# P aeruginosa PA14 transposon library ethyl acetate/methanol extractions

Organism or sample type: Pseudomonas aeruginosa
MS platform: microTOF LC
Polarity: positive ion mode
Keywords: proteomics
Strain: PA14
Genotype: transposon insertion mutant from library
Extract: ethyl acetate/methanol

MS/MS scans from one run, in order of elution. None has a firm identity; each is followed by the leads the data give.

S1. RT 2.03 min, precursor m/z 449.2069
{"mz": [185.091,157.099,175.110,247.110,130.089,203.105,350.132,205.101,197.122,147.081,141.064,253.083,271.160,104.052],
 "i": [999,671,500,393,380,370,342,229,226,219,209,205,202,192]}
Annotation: Best ion formula, uncertain: C18H33N4O7S+. This scan alone may not settle the call. (p = 0.70).
Chance of each structure for C18H32N4O7S [M+H]+: CSCCC(NC(=O)C(NC(=O)C(N)C(C)O)C(C)O)C(=O)N1CCCC1C(=O)O: 0.24 | other: 0.76

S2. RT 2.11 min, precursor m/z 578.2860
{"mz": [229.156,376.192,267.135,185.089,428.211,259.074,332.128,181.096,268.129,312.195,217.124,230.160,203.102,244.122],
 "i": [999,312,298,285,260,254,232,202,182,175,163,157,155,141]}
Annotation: Fragments: 332.128 C13H22N3O5S+, 203.102 C8H15N2O4+, 181.096 C9H13N2O2+. C24H44N5O9S+; most likely C24H43N5O9S as [M+H]+. No structure assigned. (p = 0.80)

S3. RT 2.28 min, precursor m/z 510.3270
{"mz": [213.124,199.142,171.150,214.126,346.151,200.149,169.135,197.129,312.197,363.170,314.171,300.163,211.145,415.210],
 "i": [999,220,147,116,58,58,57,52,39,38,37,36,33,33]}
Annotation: Assigned ions: 213.124 C10H17N2O3+, 171.150 C9H19N2O+. [M+H]+ of C25H43N5O6; probably CC(C)C(N)C(=O)NC(C(=O)NC(C(=O)N1CCCC1C(=O)N1CCCC1C(=O)O)C(C)C)C(C)C or a near isomer. Class: Polypeptides. (p = 0.73).
Chance of each structure for C25H43N5O6 [M+H]+: CC(C)C(N)C(=O)NC(C(=O)NC(C(=O)N1CCCC1C(=O)N1CCCC1C(=O)O)C(C)C)C(C)C: 0.73 | other: 0.27

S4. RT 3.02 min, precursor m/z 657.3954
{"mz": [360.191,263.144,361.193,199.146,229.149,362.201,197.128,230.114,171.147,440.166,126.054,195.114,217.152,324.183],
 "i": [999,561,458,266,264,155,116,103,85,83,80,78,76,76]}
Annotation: Tentatively CC(C)C(N)C(=O)NC(C(=O)NC(C(=O)N1CCCC1C(=O)N1CCCC1C(=O)NC(Cc1ccccc1)C(=O)O)C(C)C)C(C)C or a related isomer (C34H52N6O7, [M+H]+). Class: Polypeptides. This scan alone may not settle the call. (p = 0.65).
Chance of each structure for C34H52N6O7 [M+H]+: CC(C)C(N)C(=O)NC(C(=O)NC(C(=O)N1CCCC1C(=O)N1CCCC1C(=O)NC(Cc1ccccc1)C(=O)O)C(C)C)C(C)C: 0.65 | other: 0.35

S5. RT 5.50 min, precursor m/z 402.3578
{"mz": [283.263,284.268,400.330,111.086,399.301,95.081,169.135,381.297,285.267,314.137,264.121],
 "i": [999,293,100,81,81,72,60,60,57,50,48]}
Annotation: Tentatively 2-hexadecanoyloxyethyl-bis(2-hydroxyethyl)-methylazanium, CCCCCCCCCCCCCCCC(=O)OCC[N+](C)(CCO)CCO or a related isomer (C23H48NO4, [M]+). (p = 0.67).
Chance of each structure: 2-hexadecanoyloxyethyl-bis(2-hydroxyethyl)-methylazanium, CCCCCCCCCCCCCCCC(=O)OCC[N+](C)(CCO)CCO as [M]+: 0.67 | 2-[2-[2-(methylamino)ethoxy]ethoxy]ethyl hexadecanoate, CCCCCCCCCCCCCCCC(=O)OCCOCCOCCNC as [M+H]+: 0.05 | other: 0.28

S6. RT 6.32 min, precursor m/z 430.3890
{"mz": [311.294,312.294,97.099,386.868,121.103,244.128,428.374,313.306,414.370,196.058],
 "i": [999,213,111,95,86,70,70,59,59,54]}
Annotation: Tentatively bis(2-hydroxyethyl)-methyl-(2-octadecanoyloxyethyl)azanium, CCCCCCCCCCCCCCCCCC(=O)OCC[N+](C)(CCO)CCO or a related isomer (C25H52NO4, [M]+). (p = 0.51).
Chance of each structure: bis(2-hydroxyethyl)-methyl-(2-octadecanoyloxyethyl)azanium, CCCCCCCCCCCCCCCCCC(=O)OCC[N+](C)(CCO)CCO as [M]+: 0.43 | 2-(2-prop-2-enoxyethoxy)ethyl octadecanoate, C=CCOCCOCCOC(=O)CCCCCCCCCCCCCCCCC as [M+NH4]+: 0.04 | 2-[2-[2-(methylamino)ethoxy]ethoxy]ethyl octadecanoate, CCCCCCCCCCCCCCCCCC(=O)OCCOCCOCCNC as [M+H]+: 0.03 | other: 0.50
